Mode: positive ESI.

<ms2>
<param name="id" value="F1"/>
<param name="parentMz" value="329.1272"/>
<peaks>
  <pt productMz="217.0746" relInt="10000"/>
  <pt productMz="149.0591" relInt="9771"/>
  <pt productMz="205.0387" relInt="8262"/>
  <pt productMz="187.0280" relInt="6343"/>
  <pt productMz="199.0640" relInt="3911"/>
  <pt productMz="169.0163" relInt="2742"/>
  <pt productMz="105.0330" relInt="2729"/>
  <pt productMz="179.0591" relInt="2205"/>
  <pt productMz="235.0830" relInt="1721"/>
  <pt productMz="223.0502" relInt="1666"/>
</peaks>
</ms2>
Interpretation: Likely metal adduct ion. It comes off at 1.0 min.

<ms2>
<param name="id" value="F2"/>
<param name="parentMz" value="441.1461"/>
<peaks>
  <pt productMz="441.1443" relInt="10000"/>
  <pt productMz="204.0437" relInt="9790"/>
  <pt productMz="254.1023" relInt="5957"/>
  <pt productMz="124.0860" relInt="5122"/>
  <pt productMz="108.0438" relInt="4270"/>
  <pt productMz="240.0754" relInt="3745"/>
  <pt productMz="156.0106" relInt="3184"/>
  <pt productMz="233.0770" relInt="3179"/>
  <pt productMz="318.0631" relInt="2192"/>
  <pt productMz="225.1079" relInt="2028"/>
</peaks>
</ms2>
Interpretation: Tentative composition C18H25N4O7S+. It comes off at 1.1 min.
Structure candidates for C18H24N4O7S [M+H]+, most likely first: Cc1cc(C)nc(NS(=O)(=O)c2ccc(NC3OC(CO)C(O)C(O)C3O)cc2)n1 (21%); not listed (79%)
Peak assignments: 441.1443 C18H25N4O7S+ precursor; 240.0754 C13H10N3O2+; 156.0106 C6H6NO2S+; 124.0860 C6H10N3+; 108.0438 C6H6NO+

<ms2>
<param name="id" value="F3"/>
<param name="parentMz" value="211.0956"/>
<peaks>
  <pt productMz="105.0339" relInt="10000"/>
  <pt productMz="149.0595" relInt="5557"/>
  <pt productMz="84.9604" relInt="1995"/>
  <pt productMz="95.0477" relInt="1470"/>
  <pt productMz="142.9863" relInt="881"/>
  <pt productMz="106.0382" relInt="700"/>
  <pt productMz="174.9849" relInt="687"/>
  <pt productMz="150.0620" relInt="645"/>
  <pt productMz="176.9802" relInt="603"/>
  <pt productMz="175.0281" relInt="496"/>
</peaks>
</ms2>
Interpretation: Tentatively 2-(2-Hydroxyethoxy)ethyl benzoate, O=C(OCCOCCO)c1ccccc1 (C11H14O4, [M+H]+). A better scan would help confirm this. It comes off at 1.2 min.
Structure candidates for C11H14O4 [M+H]+, most likely first: 2-(2-Hydroxyethoxy)ethyl benzoate, O=C(OCCOCCO)c1ccccc1 (68%); not listed (32%)
Peak assignments: 149.0595 C9H9O2+ (loss of C2H6O2); 105.0339 C7H5O+; 95.0477 C6H7O+

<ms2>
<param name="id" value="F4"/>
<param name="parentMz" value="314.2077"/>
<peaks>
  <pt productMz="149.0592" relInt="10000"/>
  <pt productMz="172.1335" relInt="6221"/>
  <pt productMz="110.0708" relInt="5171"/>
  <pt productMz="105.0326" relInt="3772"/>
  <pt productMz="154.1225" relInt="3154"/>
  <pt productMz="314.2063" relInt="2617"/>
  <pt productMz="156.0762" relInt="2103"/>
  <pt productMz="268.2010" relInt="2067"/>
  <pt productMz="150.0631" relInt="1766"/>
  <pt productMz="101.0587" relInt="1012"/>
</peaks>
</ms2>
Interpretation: Tentative composition C15H28N3O4+. It comes off at 1.2 min.
Peak assignments: 314.2063 C15H28N3O4+ precursor; 268.2010 C14H26N3O2+ (loss of CH2O2); 172.1335 C9H18NO2+; 156.0762 C6H10N3O2+; 154.1225 C9H16NO+; 149.0592 C9H9O2+; 110.0708 C5H8N3+; 105.0326 C7H5O+

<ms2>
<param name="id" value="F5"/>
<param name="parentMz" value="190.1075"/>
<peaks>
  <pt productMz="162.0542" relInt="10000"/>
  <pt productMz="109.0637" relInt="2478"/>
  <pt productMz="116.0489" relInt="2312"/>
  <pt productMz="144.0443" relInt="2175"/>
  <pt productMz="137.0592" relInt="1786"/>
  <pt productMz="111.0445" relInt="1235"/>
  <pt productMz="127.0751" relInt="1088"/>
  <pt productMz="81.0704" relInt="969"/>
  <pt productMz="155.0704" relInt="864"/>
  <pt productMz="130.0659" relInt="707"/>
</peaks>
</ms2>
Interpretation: C8H16NO4+; most likely C8H12O4 as [M+NH4]+. No structure assigned. Some main peaks are unassigned, so the spectrum may be mixed. It comes off at 1.2 min.

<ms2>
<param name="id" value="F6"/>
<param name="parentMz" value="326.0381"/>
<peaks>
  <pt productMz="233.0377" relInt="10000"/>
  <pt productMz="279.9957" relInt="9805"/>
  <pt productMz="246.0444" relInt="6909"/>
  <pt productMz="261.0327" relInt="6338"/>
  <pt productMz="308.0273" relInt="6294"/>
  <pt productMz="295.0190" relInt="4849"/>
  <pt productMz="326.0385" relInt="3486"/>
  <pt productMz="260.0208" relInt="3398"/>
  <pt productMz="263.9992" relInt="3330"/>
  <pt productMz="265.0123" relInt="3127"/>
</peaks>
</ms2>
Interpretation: [M+H]+ of C11H11N5O3S2, probably Urothion, CSc1c(C(O)CO)sc2nc3nc(N)[nH]c(=O)c3nc12. It comes off at 1.2 min.
Structure candidates for C11H11N5O3S2 [M+H]+, most likely first: Urothion, CSc1c(C(O)CO)sc2nc3nc(N)[nH]c(=O)c3nc12 (76%); not listed (24%)
Peak assignments: 326.0385 C11H12N5O3S2+ precursor; 308.0273 C11H10N5O2S2+ (loss of H2O); 279.9957 C9H6N5O2S2+ (loss of C2H6O); 263.9992 C9H6N5OS2+ (piece *c1sc2nc3nc(N)[nH]c(=O)c3nc2c1SC); 246.0444 C10H8N5OS+ (loss of CH4O2S)

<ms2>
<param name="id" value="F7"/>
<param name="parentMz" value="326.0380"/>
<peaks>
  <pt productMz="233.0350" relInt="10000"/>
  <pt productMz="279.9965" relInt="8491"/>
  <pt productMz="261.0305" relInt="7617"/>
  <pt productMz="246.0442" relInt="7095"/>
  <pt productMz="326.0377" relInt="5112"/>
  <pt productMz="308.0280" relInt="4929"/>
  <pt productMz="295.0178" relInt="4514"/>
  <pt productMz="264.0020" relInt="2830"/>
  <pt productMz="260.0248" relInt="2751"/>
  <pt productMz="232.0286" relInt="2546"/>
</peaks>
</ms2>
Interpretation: [M+H]+ of C11H11N5O3S2, probably Urothion, CSc1c(C(O)CO)sc2nc3nc(N)[nH]c(=O)c3nc12. It comes off at 1.3 min.
Structure candidates for C11H11N5O3S2 [M+H]+, most likely first: Urothion, CSc1c(C(O)CO)sc2nc3nc(N)[nH]c(=O)c3nc12 (78%); not listed (22%)
Peak assignments: 326.0377 C11H12N5O3S2+ precursor; 308.0280 C11H10N5O2S2+ (loss of H2O); 279.9965 C9H6N5O2S2+ (loss of C2H6O); 264.0020 C9H6N5OS2+ (piece *c1sc2nc3nc(N)[nH]c(=O)c3nc2c1SC); 246.0442 C10H8N5OS+ (loss of CH4O2S); 232.0286 C9H6N5OS+ (loss of C2H6O2S)

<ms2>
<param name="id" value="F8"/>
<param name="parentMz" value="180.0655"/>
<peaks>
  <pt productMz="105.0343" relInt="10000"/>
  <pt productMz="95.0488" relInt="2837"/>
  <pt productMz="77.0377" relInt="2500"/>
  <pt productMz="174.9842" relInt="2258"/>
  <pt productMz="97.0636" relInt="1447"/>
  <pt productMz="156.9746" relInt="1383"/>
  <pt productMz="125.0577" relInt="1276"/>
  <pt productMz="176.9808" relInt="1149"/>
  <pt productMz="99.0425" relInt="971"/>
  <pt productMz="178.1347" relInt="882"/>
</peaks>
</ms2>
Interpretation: The ion is C9H10NO3+. A better scan would help confirm this. It comes off at 1.5 min.
Peak assignments: 105.0343 C7H5O+ (loss of C2H5NO2); 99.0425 C5H7O2+ (loss of C4H3NO); 97.0636 C6H9O+ (loss of C3HNO2); 95.0488 C6H7O+ (loss of C3H3NO2); 77.0377 C6H5+

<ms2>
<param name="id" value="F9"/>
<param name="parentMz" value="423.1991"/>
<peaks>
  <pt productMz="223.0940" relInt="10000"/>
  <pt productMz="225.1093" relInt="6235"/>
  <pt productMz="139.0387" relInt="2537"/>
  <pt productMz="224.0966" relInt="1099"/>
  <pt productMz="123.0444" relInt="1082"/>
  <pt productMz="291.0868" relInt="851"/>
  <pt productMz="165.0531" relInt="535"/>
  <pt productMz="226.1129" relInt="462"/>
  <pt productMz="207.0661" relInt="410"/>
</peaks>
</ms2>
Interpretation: Tentative composition C20H32NaO8+. It comes off at 1.5 min.
Peak assignments: 291.0868 C13H16NaO6+; 225.1093 C10H18NaO4+; 223.0940 C10H16NaO4+; 207.0661 C11H11O4+; 123.0444 C7H7O2+

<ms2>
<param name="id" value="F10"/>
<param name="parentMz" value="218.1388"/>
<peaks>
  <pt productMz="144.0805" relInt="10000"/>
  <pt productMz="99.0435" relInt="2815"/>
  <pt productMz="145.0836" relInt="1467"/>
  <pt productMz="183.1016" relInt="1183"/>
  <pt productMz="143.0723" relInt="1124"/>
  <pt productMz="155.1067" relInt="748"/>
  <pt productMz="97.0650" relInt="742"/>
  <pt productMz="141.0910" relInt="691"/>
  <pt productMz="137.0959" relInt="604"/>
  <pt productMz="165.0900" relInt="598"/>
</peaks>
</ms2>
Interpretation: The ion is C10H20NO4+. It comes off at 1.6 min.

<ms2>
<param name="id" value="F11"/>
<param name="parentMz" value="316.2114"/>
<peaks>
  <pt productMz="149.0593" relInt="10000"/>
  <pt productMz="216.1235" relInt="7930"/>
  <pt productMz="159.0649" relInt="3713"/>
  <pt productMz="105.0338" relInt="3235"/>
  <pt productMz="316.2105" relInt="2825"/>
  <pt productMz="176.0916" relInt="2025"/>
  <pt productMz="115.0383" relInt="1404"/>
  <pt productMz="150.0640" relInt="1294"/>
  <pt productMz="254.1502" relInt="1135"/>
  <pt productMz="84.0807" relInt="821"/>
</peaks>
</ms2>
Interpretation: Tentatively COC(=O)CCC(=O)OCCN1C(C)(C)CC(O)CC1(C)C or a related isomer (C16H29NO5, [M+H]+). It comes off at 1.6 min.
Structure candidates for C16H29NO5 [M+H]+, most likely first: COC(=O)CCC(=O)OCCN1C(C)(C)CC(O)CC1(C)C (41%); C=C(CC(=O)OC)OOCCN1C(C)(C)CC(O)CC1(C)C (7%); COC(=O)CCC(=O)OCCN1C(C)(C)CCC(O)C1(C)C (5%); not listed (47%)
Peak assignments: 316.2105 C16H30NO5+ precursor; 216.1235 C10H18NO4+; 176.0916 C7H14NO4+; 159.0649 C7H11O4+; 149.0593 C9H9O2+; 115.0383 C5H7O3+; 105.0338 C7H5O+; 84.0807 C5H10N+

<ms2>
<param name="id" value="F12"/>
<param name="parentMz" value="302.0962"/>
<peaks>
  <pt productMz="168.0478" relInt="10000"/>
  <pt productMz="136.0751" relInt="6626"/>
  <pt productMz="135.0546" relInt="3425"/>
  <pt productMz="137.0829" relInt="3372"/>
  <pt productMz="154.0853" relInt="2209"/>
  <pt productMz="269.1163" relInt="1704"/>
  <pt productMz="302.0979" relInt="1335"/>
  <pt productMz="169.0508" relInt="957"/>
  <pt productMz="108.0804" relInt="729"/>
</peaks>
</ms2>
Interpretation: Tentatively Cc1c[nH]c(CSc2nc3ccc(O)cc3[nH]2)c(C)c1=O (C15H15N3O2S, [M+H]+). It comes off at 1.6 min.
Structure candidates for C15H15N3O2S [M+H]+, most likely first: Cc1c[nH]c(CSc2nc3ccc(O)cc3[nH]2)c(C)c1=O (56%); COc1ccnc(CSc2nc3c(O)cccc3[nH]2)c1C (in silico) (4%); not listed (40%)
Peak assignments: 302.0979 C15H16N3O2S+ precursor; 168.0478 C8H10NOS+; 154.0853 C8H12NO2+; 136.0751 C8H10NO+; 135.0546 C7H7N2O+; 108.0804 C7H10N+

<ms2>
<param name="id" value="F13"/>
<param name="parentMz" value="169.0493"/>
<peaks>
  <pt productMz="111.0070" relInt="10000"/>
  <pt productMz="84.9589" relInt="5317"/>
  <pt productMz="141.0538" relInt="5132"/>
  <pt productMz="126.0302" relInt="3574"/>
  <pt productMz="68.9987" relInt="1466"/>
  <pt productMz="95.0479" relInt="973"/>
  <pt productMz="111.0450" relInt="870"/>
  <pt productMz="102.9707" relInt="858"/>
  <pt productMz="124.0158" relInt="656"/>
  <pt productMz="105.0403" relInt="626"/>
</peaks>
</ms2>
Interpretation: Tentatively 2,6-Dimethoxyquinone, COC1=CC(=O)C=C(OC)C1=O (C8H8O4, [M+H]+). It comes off at 1.7 min.
Structure candidates for C8H8O4 [M+H]+, most likely first: 2,6-Dimethoxyquinone, COC1=CC(=O)C=C(OC)C1=O (59%); 2,5-Dimethoxy-1,4-benzoquinone, COC1=CC(=O)C(OC)=CC1=O (14%); 4,5-dimethoxycyclohexa-3,5-diene-1,2-dione, COC1=CC(=O)C(=O)C=C1OC (5%); 3,5-dimethoxycyclohexa-3,5-diene-1,2-dione, COC1=CC(=O)C(=O)C(OC)=C1 (4%); not listed (18%)
Peak assignments: 141.0538 C7H9O3+ (loss of CO); 111.0450 C6H7O2+ (loss of C2H2O2); 111.0070 C5H3O3+ (loss of C3H6O); 95.0479 C6H7O+ (loss of C2H2O3); 68.9987 C3HO2+

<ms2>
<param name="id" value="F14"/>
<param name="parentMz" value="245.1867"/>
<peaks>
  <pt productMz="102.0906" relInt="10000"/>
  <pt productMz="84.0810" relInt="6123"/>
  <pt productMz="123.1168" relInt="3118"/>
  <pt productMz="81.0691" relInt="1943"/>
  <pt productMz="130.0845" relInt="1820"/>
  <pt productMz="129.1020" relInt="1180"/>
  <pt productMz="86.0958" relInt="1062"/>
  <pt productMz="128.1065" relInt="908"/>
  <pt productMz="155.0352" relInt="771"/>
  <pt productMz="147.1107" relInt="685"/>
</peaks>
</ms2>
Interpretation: C12H25N2O3+; most likely C12H24N2O3 as [M+H]+. No structure assigned. It comes off at 1.7 min.
Peak assignments: 129.1020 C6H13N2O+; 128.1065 C7H14NO+; 123.1168 C9H15+; 102.0906 C5H12NO+; 86.0958 C5H12N+; 84.0810 C5H10N+; 81.0691 C6H9+

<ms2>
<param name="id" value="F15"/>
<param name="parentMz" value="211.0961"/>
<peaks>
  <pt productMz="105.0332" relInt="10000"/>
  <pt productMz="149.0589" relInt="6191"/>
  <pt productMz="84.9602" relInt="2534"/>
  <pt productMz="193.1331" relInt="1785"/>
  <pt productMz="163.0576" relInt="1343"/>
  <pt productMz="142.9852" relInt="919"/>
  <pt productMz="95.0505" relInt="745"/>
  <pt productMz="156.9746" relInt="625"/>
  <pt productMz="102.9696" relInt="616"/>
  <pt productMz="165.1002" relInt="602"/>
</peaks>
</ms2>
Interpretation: C11H15O4+; most likely C11H14O4 as [M+H]+. No structure assigned. A better scan would help confirm this. It comes off at 1.7 min.
Structure candidates for C11H14O4 [M+H]+, most likely first: 2-(2-Hydroxyethoxy)ethyl benzoate, O=C(OCCOCCO)c1ccccc1 (23%); 2,3-dihydroxybutyl benzoate, CC(O)C(O)COC(=O)c1ccccc1 (5%); 2,4-dihydroxybutyl benzoate, O=C(OCC(O)CCO)c1ccccc1 (4%); not listed (68%)
Peak assignments: 149.0589 C9H9O2+ (loss of C2H6O2); 105.0332 C7H5O+; 95.0505 C6H7O+

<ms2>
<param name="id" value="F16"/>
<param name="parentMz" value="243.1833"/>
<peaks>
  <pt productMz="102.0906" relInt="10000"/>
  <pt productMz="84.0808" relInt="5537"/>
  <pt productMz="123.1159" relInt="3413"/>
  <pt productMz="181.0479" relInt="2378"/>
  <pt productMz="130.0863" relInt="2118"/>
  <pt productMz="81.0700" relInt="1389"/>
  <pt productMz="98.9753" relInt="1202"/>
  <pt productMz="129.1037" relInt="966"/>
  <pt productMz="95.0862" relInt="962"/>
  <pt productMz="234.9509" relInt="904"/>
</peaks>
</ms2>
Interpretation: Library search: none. No formula scored well. Fragments with one fitting formula: 95.0862 C7H11+, 84.0808 C5H10N+. It comes off at 1.7 min.

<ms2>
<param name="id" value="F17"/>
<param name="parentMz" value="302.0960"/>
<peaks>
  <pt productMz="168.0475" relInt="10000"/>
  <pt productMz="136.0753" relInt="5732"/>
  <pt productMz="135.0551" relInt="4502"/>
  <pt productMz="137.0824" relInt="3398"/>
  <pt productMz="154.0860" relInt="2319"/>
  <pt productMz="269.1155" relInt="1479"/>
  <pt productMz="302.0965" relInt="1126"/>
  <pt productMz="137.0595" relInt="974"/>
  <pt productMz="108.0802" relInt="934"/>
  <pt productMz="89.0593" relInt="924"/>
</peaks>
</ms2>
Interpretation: Tentatively Cc1c[nH]c(CSc2nc3ccc(O)cc3[nH]2)c(C)c1=O (C15H15N3O2S, [M+H]+). It comes off at 1.8 min.
Structure candidates for C15H15N3O2S [M+H]+, most likely first: Cc1c[nH]c(CSc2nc3ccc(O)cc3[nH]2)c(C)c1=O (56%); COc1ccnc(CSc2nc3c(O)cccc3[nH]2)c1C (in silico) (4%); not listed (40%)
Peak assignments: 302.0965 C15H16N3O2S+ precursor; 168.0475 C8H10NOS+; 154.0860 C8H12NO2+; 136.0753 C8H10NO+; 135.0551 C7H7N2O+; 108.0802 C7H10N+

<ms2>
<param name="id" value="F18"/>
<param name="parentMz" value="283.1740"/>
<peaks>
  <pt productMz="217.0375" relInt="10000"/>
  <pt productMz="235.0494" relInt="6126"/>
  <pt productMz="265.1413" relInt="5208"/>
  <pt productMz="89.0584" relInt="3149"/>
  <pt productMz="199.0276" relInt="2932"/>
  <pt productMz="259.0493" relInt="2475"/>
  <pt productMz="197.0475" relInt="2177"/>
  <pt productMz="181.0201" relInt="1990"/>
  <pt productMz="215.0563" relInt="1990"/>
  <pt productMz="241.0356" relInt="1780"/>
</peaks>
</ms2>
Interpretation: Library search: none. No formula scored well. Fragments with one fitting formula: 89.0584 C4H9O2+. It comes off at 1.8 min.

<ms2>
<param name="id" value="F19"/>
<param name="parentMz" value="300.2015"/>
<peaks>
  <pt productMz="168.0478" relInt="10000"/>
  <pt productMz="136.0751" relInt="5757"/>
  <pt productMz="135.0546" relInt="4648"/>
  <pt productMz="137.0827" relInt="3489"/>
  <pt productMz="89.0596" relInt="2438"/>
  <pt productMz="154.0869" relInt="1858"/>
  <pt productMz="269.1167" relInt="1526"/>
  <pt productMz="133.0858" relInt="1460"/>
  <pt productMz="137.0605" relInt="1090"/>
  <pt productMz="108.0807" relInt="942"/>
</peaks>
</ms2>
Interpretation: Tentative composition C12H30NO7+. A better scan would help confirm this. It comes off at 1.8 min.
Peak assignments: 154.0869 C8H12NO2+; 137.0827 C5H13O4+; 133.0858 C6H13O3+; 89.0596 C4H9O2+

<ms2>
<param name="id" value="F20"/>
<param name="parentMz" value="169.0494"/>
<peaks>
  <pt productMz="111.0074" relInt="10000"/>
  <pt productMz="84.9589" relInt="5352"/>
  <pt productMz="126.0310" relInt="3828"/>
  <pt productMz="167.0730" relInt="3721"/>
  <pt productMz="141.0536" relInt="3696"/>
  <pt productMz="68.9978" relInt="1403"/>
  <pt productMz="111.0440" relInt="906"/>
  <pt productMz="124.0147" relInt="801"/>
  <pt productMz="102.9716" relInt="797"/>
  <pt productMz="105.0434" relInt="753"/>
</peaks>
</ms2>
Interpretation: Tentatively 2,6-Dimethoxyquinone, COC1=CC(=O)C=C(OC)C1=O (C8H8O4, [M+H]+). Likely class: Organooxygen compounds. It comes off at 1.8 min.
Structure candidates for C8H8O4 [M+H]+, most likely first: 2,6-Dimethoxyquinone, COC1=CC(=O)C=C(OC)C1=O (58%); 2,5-Dimethoxy-1,4-benzoquinone, COC1=CC(=O)C(OC)=CC1=O (14%); 4,5-dimethoxycyclohexa-3,5-diene-1,2-dione, COC1=CC(=O)C(=O)C=C1OC (5%); 3,5-dimethoxycyclohexa-3,5-diene-1,2-dione, COC1=CC(=O)C(=O)C(OC)=C1 (4%); not listed (19%)
Peak assignments: 141.0536 C7H9O3+ (loss of CO); 111.0440 C6H7O2+ (loss of C2H2O2); 111.0074 C5H3O3+ (loss of C3H6O); 68.9978 C3HO2+

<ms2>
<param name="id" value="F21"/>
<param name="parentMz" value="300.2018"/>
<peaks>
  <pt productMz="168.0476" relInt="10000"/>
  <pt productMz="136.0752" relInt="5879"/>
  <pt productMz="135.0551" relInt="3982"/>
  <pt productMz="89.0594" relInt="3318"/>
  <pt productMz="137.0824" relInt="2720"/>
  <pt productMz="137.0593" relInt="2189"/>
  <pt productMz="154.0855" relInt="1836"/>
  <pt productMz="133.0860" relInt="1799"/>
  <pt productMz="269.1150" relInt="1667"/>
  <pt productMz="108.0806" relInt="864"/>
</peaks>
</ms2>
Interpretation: Tentative composition C12H30NO7+. A better scan would help confirm this. It comes off at 1.9 min.
Peak assignments: 154.0855 C8H12NO2+; 137.0824 C5H13O4+; 137.0593 C8H9O2+; 133.0860 C6H13O3+; 89.0594 C4H9O2+

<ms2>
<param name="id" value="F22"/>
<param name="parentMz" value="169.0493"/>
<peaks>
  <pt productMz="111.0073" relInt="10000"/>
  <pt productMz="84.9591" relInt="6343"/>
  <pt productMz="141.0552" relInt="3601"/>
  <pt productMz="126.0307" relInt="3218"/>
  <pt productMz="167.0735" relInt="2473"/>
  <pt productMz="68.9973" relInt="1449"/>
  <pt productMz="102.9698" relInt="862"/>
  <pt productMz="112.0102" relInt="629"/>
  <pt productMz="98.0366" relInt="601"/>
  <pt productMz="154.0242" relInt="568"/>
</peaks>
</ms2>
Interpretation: Tentatively 2,6-Dimethoxyquinone, COC1=CC(=O)C=C(OC)C1=O (C8H8O4, [M+H]+). Likely class: Organooxygen compounds. It comes off at 1.9 min.
Structure candidates for C8H8O4 [M+H]+, most likely first: 2,6-Dimethoxyquinone, COC1=CC(=O)C=C(OC)C1=O (58%); 2,5-Dimethoxy-1,4-benzoquinone, COC1=CC(=O)C(OC)=CC1=O (14%); 4,5-dimethoxycyclohexa-3,5-diene-1,2-dione, COC1=CC(=O)C(=O)C=C1OC (5%); 3,5-dimethoxycyclohexa-3,5-diene-1,2-dione, COC1=CC(=O)C(=O)C(OC)=C1 (4%); not listed (19%)
Peak assignments: 141.0552 C7H9O3+ (loss of CO); 111.0073 C5H3O3+ (loss of C3H6O); 68.9973 C3HO2+

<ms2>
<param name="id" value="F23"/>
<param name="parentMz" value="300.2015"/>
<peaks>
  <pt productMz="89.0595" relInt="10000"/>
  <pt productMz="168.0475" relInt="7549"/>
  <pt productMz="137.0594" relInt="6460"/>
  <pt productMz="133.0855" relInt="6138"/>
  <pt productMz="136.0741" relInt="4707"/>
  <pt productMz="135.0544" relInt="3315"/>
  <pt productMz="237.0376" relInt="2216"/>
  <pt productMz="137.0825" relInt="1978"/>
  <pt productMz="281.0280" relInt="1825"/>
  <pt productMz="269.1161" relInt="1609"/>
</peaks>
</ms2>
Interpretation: Tentative composition C12H30NO7+. A better scan would help confirm this. It comes off at 1.9 min.
Peak assignments: 137.0825 C5H13O4+; 137.0594 C8H9O2+; 133.0855 C6H13O3+; 89.0595 C4H9O2+

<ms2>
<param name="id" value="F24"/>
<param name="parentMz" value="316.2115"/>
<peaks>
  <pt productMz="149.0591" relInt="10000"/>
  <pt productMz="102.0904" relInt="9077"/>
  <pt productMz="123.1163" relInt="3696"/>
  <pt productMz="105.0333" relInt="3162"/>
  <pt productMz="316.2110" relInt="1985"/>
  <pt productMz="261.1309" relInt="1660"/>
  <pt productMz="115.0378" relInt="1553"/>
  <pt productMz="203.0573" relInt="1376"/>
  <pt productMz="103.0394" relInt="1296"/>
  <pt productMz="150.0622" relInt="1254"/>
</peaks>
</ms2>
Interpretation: C16H30NO5+; most likely C16H29NO5 as [M+H]+. No structure assigned. It comes off at 2.2 min.
Structure candidates for C16H29NO5 [M+H]+, most likely first: COC(=O)CCC(=O)OCCN1C(C)(C)CC(O)CC1(C)C (21%); COC(=O)CCC(=O)OC1CC(C)(C)N(CCO)C(C)(C)C1 (in silico) (6%); not listed (73%)
Peak assignments: 316.2110 C16H30NO5+ precursor; 149.0591 C9H9O2+; 123.1163 C9H15+; 115.0378 C5H7O3+; 105.0333 C7H5O+; 103.0394 C4H7O3+; 102.0904 C5H12NO+

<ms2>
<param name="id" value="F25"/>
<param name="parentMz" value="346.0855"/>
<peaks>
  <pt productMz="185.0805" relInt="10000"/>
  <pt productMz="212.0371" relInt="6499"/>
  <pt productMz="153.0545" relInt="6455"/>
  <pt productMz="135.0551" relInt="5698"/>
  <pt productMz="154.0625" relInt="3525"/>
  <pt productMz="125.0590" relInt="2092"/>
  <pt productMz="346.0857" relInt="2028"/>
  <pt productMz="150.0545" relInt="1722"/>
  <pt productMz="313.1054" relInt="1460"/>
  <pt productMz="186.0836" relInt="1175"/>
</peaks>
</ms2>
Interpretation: C16H16N3O4S+; most likely C16H15N3O4S as [M+H]+. No structure assigned. Likely class: Benzimidazoles. It comes off at 2.2 min.
Peak assignments: 346.0857 C16H16N3O4S+ precursor; 154.0625 C6H8N3O2+; 153.0545 C8H9O3+; 150.0545 C8H8NO2+; 135.0551 C7H7N2O+; 125.0590 C7H9O2+

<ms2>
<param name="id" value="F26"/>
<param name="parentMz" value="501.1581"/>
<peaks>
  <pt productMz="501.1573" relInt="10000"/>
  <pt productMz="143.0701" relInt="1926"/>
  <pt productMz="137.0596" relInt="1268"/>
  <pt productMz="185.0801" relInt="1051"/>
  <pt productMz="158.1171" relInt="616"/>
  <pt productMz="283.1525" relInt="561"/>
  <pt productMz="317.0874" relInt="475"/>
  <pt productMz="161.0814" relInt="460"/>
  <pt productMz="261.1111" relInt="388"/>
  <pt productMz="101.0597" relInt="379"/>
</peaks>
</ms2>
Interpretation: C20H30NaO13+; most likely C20H30O13 as [M+Na]+. No structure assigned. A better scan would help confirm this. It comes off at 2.2 min.
Peak assignments: 501.1573 C20H30NaO13+ precursor; 161.0814 C7H13O4+; 137.0596 C8H9O2+; 101.0597 C5H9O2+

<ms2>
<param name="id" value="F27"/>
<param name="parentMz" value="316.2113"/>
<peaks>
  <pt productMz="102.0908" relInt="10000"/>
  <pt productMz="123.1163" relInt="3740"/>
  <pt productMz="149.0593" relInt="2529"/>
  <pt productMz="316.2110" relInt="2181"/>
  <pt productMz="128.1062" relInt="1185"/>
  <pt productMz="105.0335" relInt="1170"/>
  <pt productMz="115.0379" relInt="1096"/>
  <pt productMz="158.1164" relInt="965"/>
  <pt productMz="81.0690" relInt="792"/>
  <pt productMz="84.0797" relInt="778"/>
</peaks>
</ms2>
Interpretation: C16H30NO5+; most likely C16H29NO5 as [M+H]+. No structure assigned. A better scan would help confirm this. It comes off at 2.3 min.
Structure candidates for C16H29NO5 [M+H]+, most likely first: COC(=O)CCC(=O)OCCN1C(C)(C)CC(O)CC1(C)C (9%); CC1(C)CC(OC(=O)CCCC(=O)O)CC(C)(C)N1CCO (in silico) (3%); not listed (88%)
Peak assignments: 316.2110 C16H30NO5+ precursor; 158.1164 C8H16NO2+; 149.0593 C9H9O2+; 128.1062 C7H14NO+; 123.1163 C9H15+; 115.0379 C5H7O3+; 105.0335 C7H5O+; 102.0908 C5H12NO+; 84.0797 C5H10N+; 81.0690 C6H9+

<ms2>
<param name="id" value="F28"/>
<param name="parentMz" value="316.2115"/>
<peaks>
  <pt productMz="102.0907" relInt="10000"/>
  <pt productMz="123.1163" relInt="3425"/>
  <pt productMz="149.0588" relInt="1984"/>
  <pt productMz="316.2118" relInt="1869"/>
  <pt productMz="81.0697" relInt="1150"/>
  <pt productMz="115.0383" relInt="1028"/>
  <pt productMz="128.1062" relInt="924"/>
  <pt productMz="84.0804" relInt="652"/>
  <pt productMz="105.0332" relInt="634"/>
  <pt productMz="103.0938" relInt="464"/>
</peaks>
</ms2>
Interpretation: C16H30NO5+; most likely C16H29NO5 as [M+H]+. No structure assigned. It comes off at 2.3 min.
Structure candidates for C16H29NO5 [M+H]+, most likely first: COC(=O)CCC(=O)OCCN1C(C)(C)CC(O)CC1(C)C (11%); CC1(C)CC(OC(=O)CCCC(=O)O)CC(C)(C)N1CCO (in silico) (3%); COC(=O)CCC(=O)OC1CC(C)(C)N(CCO)C(C)(C)C1 (in silico) (3%); not listed (83%)
Peak assignments: 316.2118 C16H30NO5+ precursor; 149.0588 C9H9O2+; 128.1062 C7H14NO+; 123.1163 C9H15+; 115.0383 C5H7O3+; 105.0332 C7H5O+; 102.0907 C5H12NO+; 84.0804 C5H10N+; 81.0697 C6H9+

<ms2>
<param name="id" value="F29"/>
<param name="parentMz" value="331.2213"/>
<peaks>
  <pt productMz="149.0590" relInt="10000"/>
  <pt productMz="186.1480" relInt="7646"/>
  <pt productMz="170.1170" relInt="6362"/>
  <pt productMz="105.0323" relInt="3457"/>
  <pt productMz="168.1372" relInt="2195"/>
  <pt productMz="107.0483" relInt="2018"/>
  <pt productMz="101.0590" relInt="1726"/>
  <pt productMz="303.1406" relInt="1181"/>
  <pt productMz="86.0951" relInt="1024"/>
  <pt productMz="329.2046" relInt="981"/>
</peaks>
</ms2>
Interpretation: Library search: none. No formula scored well. Fragments with one fitting formula: 86.0951 C5H12N+. It comes off at 2.4 min.

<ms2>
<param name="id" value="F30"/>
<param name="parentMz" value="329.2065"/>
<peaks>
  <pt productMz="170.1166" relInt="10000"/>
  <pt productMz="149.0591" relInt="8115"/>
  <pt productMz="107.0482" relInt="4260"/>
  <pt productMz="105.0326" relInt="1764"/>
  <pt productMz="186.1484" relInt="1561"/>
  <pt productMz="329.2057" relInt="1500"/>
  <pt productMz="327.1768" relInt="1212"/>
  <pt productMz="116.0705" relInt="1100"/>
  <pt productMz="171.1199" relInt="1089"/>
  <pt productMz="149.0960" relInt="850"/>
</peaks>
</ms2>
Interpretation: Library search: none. No formula scored well. Fragments with one fitting formula: 116.0705 C5H10NO2+. It comes off at 2.4 min.

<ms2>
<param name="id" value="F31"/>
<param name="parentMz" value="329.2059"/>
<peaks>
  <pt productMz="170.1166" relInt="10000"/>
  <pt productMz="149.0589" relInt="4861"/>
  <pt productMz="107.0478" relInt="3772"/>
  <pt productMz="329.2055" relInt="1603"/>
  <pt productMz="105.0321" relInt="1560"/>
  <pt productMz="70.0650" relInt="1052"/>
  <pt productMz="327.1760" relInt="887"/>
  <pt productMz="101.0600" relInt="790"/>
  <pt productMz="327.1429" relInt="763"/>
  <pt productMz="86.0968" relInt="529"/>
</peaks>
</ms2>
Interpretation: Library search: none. No formula scored well. Fragments with one fitting formula: 86.0968 C5H12N+, 70.0650 C4H8N+. It comes off at 2.5 min.

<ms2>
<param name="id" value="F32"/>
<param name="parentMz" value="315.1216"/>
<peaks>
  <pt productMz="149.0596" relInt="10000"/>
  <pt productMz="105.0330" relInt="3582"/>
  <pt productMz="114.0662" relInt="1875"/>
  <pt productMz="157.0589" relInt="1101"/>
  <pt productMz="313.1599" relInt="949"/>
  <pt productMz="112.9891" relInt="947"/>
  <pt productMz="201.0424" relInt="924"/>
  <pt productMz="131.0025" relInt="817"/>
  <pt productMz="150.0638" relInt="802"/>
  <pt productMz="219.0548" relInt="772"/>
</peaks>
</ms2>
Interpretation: [M+H]+ of C18H18O5, probably Diethylene glycol dibenzoate, O=C(OCCOCCOC(=O)c1ccccc1)c1ccccc1. A better scan would help confirm this. It comes off at 2.5 min.
Structure candidates for C18H18O5 [M+H]+, most likely first: Diethylene glycol dibenzoate, O=C(OCCOCCOC(=O)c1ccccc1)c1ccccc1 (79%); not listed (21%)
Peak assignments: 149.0596 C9H9O2+ (piece *CCOC(=O)c1ccccc1); 112.9891 C4HO4+; 105.0330 C7H5O+ benzoyl

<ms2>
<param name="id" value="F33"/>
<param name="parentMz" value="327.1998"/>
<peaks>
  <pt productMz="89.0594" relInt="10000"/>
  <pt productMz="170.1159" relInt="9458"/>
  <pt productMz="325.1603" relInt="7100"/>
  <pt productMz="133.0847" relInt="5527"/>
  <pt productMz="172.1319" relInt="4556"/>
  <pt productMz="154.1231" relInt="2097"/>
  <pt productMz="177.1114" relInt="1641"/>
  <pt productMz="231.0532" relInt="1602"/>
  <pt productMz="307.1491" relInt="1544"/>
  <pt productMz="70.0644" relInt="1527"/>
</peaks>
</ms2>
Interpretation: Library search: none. No formula scored well. Fragments with one fitting formula: 89.0594 C4H9O2+, 70.0644 C4H8N+. It comes off at 2.6 min.

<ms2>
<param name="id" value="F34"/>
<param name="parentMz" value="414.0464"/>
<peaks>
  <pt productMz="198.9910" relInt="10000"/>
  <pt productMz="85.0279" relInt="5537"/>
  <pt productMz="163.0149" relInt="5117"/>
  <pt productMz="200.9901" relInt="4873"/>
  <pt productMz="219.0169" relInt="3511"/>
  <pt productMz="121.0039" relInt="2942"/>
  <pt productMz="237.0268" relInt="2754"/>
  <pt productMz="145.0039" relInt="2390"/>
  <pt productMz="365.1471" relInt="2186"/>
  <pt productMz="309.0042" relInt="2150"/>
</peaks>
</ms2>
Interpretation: [M+NH4]+ of C12H19Cl3O8; probably Sucralose, OCC1OC(OC2(CCl)OC(CCl)C(O)C2O)C(O)C(O)C1Cl or a near isomer. It comes off at 2.6 min.
Structure candidates for C12H19Cl3O8 [M+NH4]+, most likely first: OCC1OC(CCl)(OC2OC(CCl)C(Cl)C(O)C2O)C(O)C1O (6%); Sucralose, OCC1OC(OC2(CCl)OC(CCl)C(O)C2O)C(O)C(O)C1Cl (6%); OCC1(OC2OC(CCl)C(Cl)C(O)C2O)OC(CCl)C(O)C1O (4%); not listed (84%)
Peak assignments: 309.0042 C9H16Cl3O5+; 198.9910 C6H9Cl2O3+; 163.0149 C6H8ClO3+; 145.0039 C6H6ClO2+; 121.0039 C4H6ClO2+; 85.0279 C4H5O2+

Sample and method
Source: Homo sapiens
Instrument: impact
This injection: material: feces; method: C18 reverse phase, positive ESI, Bruker Maxis Impact; extract: methanol-water (1:1); clinical group: type 1 diabetes
Title: SEED Grants - - Fecal
Tags: GNPS, SEED Grants, Metabolomics, Fecal
Accession: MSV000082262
